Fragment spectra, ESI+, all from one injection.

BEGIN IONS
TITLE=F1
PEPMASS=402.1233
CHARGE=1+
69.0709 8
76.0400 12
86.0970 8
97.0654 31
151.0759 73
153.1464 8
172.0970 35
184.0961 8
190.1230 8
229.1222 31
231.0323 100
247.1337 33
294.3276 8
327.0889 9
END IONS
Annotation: Best ion formula, uncertain: C17H24NO8S+. (p = 0.60). Observed at 1093 s.
Annotated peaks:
  247.1337: C15H19O3+
  231.0323: C9H11O5S+
  229.1222: C15H17O2+
  190.1230: C12H16NO+
  172.0970: C8H14NO3+
  151.0759: C9H11O2+
  97.0654: C6H9O+
  86.0970: C5H12N+
  76.0400: C2H6NO2+
  69.0709: C5H9+

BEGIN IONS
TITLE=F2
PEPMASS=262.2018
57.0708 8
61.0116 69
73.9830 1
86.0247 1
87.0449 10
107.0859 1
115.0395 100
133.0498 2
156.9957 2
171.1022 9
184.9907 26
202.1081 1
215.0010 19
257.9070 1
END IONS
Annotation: Best ion formula, uncertain: C13H28NO4+. Much of the strong signal is not assigned to this ion. Observed at 1042 s.

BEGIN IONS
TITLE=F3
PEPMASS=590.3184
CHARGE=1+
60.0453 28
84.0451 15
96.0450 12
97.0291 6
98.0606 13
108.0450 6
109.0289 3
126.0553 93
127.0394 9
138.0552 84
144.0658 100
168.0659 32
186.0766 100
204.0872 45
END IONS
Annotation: Best ion formula, uncertain: C28H48NO12+. (p = 0.58). Observed at 900 s.
Annotated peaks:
  204.0872: C8H14NO5+
  186.0766: C8H12NO4+
  168.0659: C8H10NO3+
  144.0658: C6H10NO3+
  138.0552: C7H8NO2+
  127.0394: C6H7O3+
  126.0553: C6H8NO2+
  108.0450: C6H6NO+
  98.0606: C5H8NO+
  97.0291: C5H5O2+
  96.0450: C5H6NO+
  84.0451: C4H6NO+
  60.0453: C2H6NO+

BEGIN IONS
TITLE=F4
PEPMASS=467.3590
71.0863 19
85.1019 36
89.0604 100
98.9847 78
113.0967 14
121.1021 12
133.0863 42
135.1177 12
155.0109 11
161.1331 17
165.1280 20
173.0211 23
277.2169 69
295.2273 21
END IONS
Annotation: Best ion formula, uncertain: C24H51O8+. Another ion of the same compound would help confirm this. (p = 0.82). Observed at 1034 s.
Annotated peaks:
  165.1280: C11H17O+
  161.1331: C12H17+
  135.1177: C10H15+
  133.0863: C6H13O3+
  121.1021: C9H13+
  113.0967: C7H13O+
  89.0604: C4H9O2+
  85.1019: C6H13+
  71.0863: C5H11+

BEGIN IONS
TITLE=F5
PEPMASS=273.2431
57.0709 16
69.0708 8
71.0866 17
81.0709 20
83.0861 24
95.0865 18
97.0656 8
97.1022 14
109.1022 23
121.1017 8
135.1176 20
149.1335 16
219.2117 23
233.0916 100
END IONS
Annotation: C16H33O3+; most likely C16H32O3 as [M+H]+. No structure assigned. (p = 0.94). Observed at 1004 s.
Possible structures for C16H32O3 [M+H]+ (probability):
  16-hydroxypalmitic acid, O=C(O)CCCCCCCCCCCCCCCO (0.14)
  something else (0.86)
Annotated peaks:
  219.2117: C16H27+ (3 H2O lost)
  149.1335: C11H17+
  135.1176: C10H15+
  121.1017: C9H13+
  109.1022: C8H13+
  97.1022: C7H13+
  97.0656: C6H9O+
  95.0865: C7H11+
  83.0861: C6H11+
  81.0709: C6H9+
  71.0866: C5H11+
  69.0708: C5H9+
  57.0709: C4H9+

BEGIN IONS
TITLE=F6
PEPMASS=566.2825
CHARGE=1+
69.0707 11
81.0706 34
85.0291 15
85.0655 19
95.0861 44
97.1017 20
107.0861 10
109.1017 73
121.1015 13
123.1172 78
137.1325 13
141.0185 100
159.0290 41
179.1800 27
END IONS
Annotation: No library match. No confident formula. Low-mass fragments fit 137.1325 C10H17+, 123.1172 C9H15+, 121.1015 C9H13+, 109.1017 C8H13+, 107.0861 C8H11+, 97.1017 C7H13+, 95.0861 C7H11+, 85.0655 C5H9O+, 85.0291 C4H5O2+, 81.0706 C6H9+, 69.0707 C5H9+. Observed at 958 s.

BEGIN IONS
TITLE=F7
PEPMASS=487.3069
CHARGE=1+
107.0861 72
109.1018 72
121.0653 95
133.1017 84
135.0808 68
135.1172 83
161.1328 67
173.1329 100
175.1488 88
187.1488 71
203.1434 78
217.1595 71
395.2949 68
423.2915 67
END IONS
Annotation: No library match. No confident formula. Precursor loses CH2O2 + H2O to 423.2915. Low-mass fragments fit 173.1329 C13H17+, 161.1328 C12H17+, 135.1172 C10H15+, 133.1017 C10H13+, 109.1018 C8H13+, 107.0861 C8H11+. Observed at 947 s.

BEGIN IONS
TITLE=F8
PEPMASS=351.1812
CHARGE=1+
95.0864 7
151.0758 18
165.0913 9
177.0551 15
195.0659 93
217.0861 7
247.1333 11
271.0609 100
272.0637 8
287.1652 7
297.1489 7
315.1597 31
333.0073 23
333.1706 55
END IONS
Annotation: C19H27O6+; most likely C19H26O6 as [M+H]+. No structure assigned. (p = 0.86). Observed at 944 s.
Annotated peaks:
  333.1706: C19H25O5+ (H2O lost)
  315.1597: C19H23O4+ (2 H2O lost)
  297.1489: C19H21O3+ (3 H2O lost)
  287.1652: C18H23O3+ (CH2O2 + H2O lost)
  247.1333: C15H19O3+
  217.0861: C13H13O3+
  195.0659: C10H11O4+
  177.0551: C10H9O3+
  165.0913: C10H13O2+
  151.0758: C9H11O2+
  95.0864: C7H11+

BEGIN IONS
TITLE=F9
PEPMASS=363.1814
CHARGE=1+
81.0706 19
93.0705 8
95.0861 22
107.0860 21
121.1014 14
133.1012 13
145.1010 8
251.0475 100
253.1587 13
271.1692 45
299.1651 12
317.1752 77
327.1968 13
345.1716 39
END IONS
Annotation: C20H27O6+; most likely C20H26O6 as [M+H]+. No structure assigned. (p = 0.77). Observed at 940 s.
Possible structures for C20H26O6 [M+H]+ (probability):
  gibberellin A25, C=C1CC23CC1CCC2C1(C(=O)O)CCCC(C)(C(=O)O)C1C3C(=O)O (0.18)
  something else (0.82)
Annotated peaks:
  345.1716: C20H25O5+ (H2O lost)
  317.1752: C19H25O4+ (CH2O2 lost)
  299.1651: C19H23O3+ (CH2O2 + H2O lost)
  271.1692: C18H23O2+ (C2H4O4 lost)
  253.1587: C18H21O+
  145.1010: C11H13+
  133.1012: C10H13+
  121.1014: C9H13+
  107.0860: C8H11+
  95.0861: C7H11+
  93.0705: C7H9+
  81.0706: C6H9+

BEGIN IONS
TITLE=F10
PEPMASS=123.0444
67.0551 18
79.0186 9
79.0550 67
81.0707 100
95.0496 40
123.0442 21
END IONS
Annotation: C7H7O2+; most likely C7H6O2 as [M+H]+. No structure assigned. (p = 0.88). Observed at 1104 s.
Possible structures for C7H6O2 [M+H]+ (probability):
  cyclopenta-1,3-diene-1,2-dicarbaldehyde, O=CC1=C(C=O)CC=C1 (0.26)
  8,9-dioxabicyclo[5.2.0]nona-1(7),2,5-triene, C1=Cc2ooc2C=CC1 (0.04)
  something else (0.70)
Annotated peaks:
  123.0442: C7H7O2+ precursor
  95.0496: C6H7O+ (CO lost)
  79.0550: C6H7+ (CO2 lost)
  79.0186: C5H3O+ (C2H4O lost)
  67.0551: C5H7+ (C2O2 lost)

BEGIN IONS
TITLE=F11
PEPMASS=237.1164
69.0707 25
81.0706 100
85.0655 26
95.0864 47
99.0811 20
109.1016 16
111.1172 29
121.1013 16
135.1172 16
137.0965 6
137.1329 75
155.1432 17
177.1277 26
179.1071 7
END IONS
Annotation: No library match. Tentative formulas, best first: C10H21O4S+ (score 0.42, explains 86%). Low-mass fragments fit 135.1172 C10H15+, 121.1013 C9H13+, 111.1172 C8H15+, 109.1016 C8H13+, 99.0811 C6H11O+, 95.0864 C7H11+, 85.0655 C5H9O+, 81.0706 C6H9+, 69.0707 C5H9+. Observed at 985 s.

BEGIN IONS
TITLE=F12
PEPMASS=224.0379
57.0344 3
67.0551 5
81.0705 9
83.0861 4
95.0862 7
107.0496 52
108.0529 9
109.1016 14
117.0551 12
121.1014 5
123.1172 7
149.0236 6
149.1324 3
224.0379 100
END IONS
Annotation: Best ion formula, uncertain: C10H10NO3S+. (p = 0.86). Observed at 913 s.
Annotated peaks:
  224.0379: C10H10NO3S+ precursor
  149.0236: C8H5O3+ (C2H5NS lost)
  107.0496: C7H7O+
  67.0551: C5H7+
  57.0344: C3H5O+

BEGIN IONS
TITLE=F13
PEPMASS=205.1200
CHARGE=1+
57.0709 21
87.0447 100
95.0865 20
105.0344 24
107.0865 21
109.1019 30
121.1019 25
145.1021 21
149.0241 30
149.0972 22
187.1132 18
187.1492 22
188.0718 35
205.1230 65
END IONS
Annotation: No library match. No confident formula. Low-mass fragments fit 121.1019 C9H13+, 109.1019 C8H13+, 107.0865 C8H11+, 95.0865 C7H11+, 87.0447 C4H7O2+, 57.0709 C4H9+. Observed at 906 s.

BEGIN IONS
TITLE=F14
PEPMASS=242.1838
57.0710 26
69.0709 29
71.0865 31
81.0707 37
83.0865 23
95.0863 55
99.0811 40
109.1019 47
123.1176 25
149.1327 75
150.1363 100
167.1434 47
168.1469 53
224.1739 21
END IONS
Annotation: Best ion formula, uncertain: C14H25O3+. What was isolated is the M+1 isotope of that ion. (p = 0.80). Observed at 954 s.

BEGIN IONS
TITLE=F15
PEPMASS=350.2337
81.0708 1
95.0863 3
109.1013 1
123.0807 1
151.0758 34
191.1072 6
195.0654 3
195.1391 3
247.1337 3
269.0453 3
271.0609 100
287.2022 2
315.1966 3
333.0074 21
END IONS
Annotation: The ion is C20H32NO4+. Much of the strong signal is not assigned to this ion. Observed at 941 s.

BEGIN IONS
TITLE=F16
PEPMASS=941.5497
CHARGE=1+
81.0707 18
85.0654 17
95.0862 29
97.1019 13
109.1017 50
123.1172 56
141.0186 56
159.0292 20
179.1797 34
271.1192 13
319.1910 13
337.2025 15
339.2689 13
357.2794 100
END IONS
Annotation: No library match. No confident formula. Low-mass fragments fit 123.1172 C9H15+, 109.1017 C8H13+, 97.1019 C7H13+, 95.0862 C7H11+, 85.0654 C5H9O+, 81.0707 C6H9+. Observed at 961 s.

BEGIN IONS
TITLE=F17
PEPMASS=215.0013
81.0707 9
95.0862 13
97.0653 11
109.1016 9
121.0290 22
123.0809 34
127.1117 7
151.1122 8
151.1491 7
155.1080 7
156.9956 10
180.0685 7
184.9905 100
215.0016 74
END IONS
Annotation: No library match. No confident formula. Precursor loses CH2O to 184.9905. Observed at 1045 s.

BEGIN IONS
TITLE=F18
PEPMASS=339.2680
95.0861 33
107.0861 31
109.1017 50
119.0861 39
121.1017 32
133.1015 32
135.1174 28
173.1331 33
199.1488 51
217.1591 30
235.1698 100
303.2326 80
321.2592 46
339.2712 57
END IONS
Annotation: Best ion formula, uncertain: C24H35O+. This scan alone may not settle the call. (p = 0.86). Observed at 960 s.
Annotated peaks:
  339.2712: C24H35O+ precursor
  321.2592: C24H33+ (H2O lost)
  217.1591: C15H21O+
  199.1488: C15H19+
  173.1331: C13H17+
  135.1174: C10H15+
  133.1015: C10H13+
  121.1017: C9H13+
  119.0861: C9H11+
  109.1017: C8H13+
  107.0861: C8H11+
  95.0861: C7H11+

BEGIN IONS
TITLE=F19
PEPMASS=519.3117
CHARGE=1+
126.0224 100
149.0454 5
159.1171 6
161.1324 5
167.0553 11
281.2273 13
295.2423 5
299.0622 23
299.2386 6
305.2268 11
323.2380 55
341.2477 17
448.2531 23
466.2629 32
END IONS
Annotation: C25H47N2O7S+; most likely C25H43NO7S as [M+NH4]+. No structure assigned. Likely class: Steroids and steroid derivatives. (p = 0.72). Observed at 984 s.
Possible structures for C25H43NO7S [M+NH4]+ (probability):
  CC(CC(=O)NCCS(=O)(=O)O)C1CCC2C3C(O)C(O)C4CC(O)CCC4(C)C3CCC12C (in silico) (0.10)
  CC(CC(=O)NCCS(=O)(=O)O)C1CCC2C3C(O)CC4CC(O)CCC4(C)C3CC(O)C12C (0.08)
  something else (0.82)
Annotated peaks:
  466.2629: C25H40NO5S+ (2 H2O + NH3 lost)
  448.2531: C25H38NO4S+ (H9NO3 lost)
  341.2477: C23H33O2+
  295.2423: C22H31+
  281.2273: C21H29+
  167.0553: C5H11O6+
  161.1324: C12H17+
  159.1171: C12H15+
  149.0454: C5H9O5+
  126.0224: C2H8NO3S+

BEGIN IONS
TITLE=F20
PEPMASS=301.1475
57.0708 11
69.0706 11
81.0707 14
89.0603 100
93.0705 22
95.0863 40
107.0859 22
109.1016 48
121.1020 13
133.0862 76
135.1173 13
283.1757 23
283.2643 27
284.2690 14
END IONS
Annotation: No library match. Tentative formulas, best first: C15H25O4S+ (score 0.64, explains 85%). Assuming C15H25O4S+: assigned ions: 135.1173 C10H15+, 121.1020 C9H13+, 109.1016 C8H13+, 107.0859 C8H11+, 95.0863 C7H11+, 93.0705 C7H9+, 81.0707 C6H9+, 69.0706 C5H9+, 57.0708 C4H9+. Observed at 1072 s.

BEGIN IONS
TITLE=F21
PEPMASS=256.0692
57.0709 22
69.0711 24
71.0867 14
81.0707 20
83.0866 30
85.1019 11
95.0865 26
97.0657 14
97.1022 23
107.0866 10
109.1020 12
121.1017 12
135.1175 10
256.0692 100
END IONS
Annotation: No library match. No confident formula. Low-mass fragments fit 97.0657 C6H9O+, 81.0707 C6H9+. Observed at 1103 s.

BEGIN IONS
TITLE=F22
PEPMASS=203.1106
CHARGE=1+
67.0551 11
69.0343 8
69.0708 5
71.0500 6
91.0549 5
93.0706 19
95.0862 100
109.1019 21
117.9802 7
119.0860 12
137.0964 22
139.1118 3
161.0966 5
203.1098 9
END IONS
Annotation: Best ion formula, uncertain: C10H19O2S+. (p = 0.80). Observed at 949 s.
Annotated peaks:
  203.1098: C10H19O2S+ precursor
  137.0964: C9H13O+ (CH6OS lost)
  119.0860: C9H11+ (CH8O2S lost)
  109.1019: C8H13+ (C2H6O2S lost)
  95.0862: C7H11+
  93.0706: C7H9+
  91.0549: C7H7+
  71.0500: C4H7O+
  69.0708: C5H9+
  69.0343: C4H5O+
  67.0551: C5H7+

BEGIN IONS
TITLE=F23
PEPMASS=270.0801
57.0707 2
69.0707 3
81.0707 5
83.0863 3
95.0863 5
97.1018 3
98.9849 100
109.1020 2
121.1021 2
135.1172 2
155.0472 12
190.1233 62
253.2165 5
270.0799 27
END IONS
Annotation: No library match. No confident formula. Precursor loses SO3 to 190.1233. Low-mass fragments fit 95.0863 C7H11+, 81.0707 C6H9+. Observed at 1010 s.

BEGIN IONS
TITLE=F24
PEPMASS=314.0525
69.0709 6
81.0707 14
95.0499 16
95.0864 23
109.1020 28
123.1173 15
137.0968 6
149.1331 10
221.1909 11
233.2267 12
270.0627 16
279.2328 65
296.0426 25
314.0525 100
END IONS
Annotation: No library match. No confident formula. Precursor loses H2O to 296.0426, CO2 to 270.0627. Low-mass fragments fit 137.0968 C9H13O+, 109.1020 C8H13+, 95.0864 C7H11+, 95.0499 C6H7O+, 81.0707 C6H9+, 69.0709 C5H9+. Observed at 1022 s.

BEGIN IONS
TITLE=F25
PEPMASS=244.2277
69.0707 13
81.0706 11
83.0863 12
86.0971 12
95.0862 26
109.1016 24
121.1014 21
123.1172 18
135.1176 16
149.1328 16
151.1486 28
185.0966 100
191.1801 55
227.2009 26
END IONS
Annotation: C14H30NO2+; most likely C14H26O2 as [M+NH4]+. No structure assigned. (p = 0.93). Observed at 946 s.
Annotated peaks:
  227.2009: C14H27O2+ (NH3 lost)
  191.1801: C14H23+ (2 H2O + NH3 lost)
  151.1486: C11H19+ (C3H11NO2 lost)
  149.1328: C11H17+ (C3H13NO2 lost)
  123.1172: C9H15+
  121.1014: C9H13+
  109.1016: C8H13+
  95.0862: C7H11+
  83.0863: C6H11+
  81.0706: C6H9+
  69.0707: C5H9+

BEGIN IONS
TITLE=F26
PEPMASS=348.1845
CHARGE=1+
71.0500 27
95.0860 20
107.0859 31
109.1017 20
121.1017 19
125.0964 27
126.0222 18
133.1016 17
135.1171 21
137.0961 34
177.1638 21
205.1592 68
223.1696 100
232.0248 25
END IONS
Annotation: C16H30NO5S+; most likely C16H29NO5S as [M+H]+. No structure assigned. (p = 0.75). Observed at 900 s.
Annotated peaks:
  223.1696: C14H23O2+
  205.1592: C14H21O+
  177.1638: C13H21+
  137.0961: C9H13O+
  135.1171: C10H15+
  133.1016: C10H13+
  126.0222: C2H8NO3S+
  125.0964: C8H13O+
  121.1017: C9H13+
  109.1017: C8H13+
  107.0859: C8H11+
  95.0860: C7H11+
  71.0500: C4H7O+

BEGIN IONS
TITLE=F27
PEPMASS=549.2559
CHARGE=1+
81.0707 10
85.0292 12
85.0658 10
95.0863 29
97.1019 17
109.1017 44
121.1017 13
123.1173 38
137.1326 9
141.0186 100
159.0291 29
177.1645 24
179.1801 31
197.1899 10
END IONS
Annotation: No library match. Tentative formulas, best first: C25H41O13+ (score 0.81, explains 98%). If right, neutral C25H40O13, [M+H]+. Assuming C25H41O13+: main product ions: 197.1899 C13H25O+, 179.1801 C13H23+, 177.1645 C13H21+, 159.0291 C6H7O5+, 141.0186 C6H5O4+, 137.1326 C10H17+, 123.1173 C9H15+, 121.1017 C9H13+, 109.1017 C8H13+, 97.1019 C7H13+, 95.0863 C7H11+, 85.0658 C5H9O+, 85.0292 C4H5O2+, 81.0707 C6H9+. Observed at 959 s.

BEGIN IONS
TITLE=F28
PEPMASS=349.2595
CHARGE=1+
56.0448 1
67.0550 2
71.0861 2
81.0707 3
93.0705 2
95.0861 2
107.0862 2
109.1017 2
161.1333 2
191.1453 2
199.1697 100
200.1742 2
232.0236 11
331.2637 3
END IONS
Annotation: Tentatively 2-[2-[2-(2-hydroxyethoxy)ethoxy]ethoxy]ethyl decanoate, CCCCCCCCCC(=O)OCCOCCOCCOCCO or a related isomer (C18H36O6, [M+H]+). Likely class: Fatty Acyls. (p = 0.51). Observed at 992 s.
Possible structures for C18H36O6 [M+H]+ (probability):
  2-[2-[2-(2-hydroxyethoxy)ethoxy]ethoxy]ethyl decanoate, CCCCCCCCCC(=O)OCCOCCOCCOCCO (0.31)
  something else (0.69)
Annotated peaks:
  199.1697: C12H23O2+

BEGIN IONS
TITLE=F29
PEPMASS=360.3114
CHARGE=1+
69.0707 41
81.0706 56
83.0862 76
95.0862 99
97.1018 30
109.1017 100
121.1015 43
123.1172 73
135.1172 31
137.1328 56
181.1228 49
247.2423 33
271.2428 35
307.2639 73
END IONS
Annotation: C20H42NO4+; most likely C20H38O4 as [M+NH4]+. No structure assigned. (p = 0.86). Observed at 896 s.
Annotated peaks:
  307.2639: C20H35O2+ (2 H2O + NH3 lost)
  271.2428: C20H31+ (H11NO4 lost)
  247.2423: C18H31+
  181.1228: C11H17O2+
  137.1328: C10H17+
  135.1172: C10H15+
  123.1172: C9H15+
  121.1015: C9H13+
  109.1017: C8H13+
  97.1018: C7H13+
  95.0862: C7H11+
  83.0862: C6H11+
  81.0706: C6H9+
  69.0707: C5H9+

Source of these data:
Source: Mus musculus
Mass spectrometer: Q-Exactive
Study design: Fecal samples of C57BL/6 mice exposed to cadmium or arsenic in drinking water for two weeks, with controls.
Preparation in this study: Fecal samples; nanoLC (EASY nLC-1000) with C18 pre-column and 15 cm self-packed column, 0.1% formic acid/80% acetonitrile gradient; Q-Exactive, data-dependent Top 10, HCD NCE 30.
Run details: medium: drinking water; strain: C57BL/6; time: 2 weeks exposure; material: feces; method: nanoLC Q-Exactive positive DDA
Study: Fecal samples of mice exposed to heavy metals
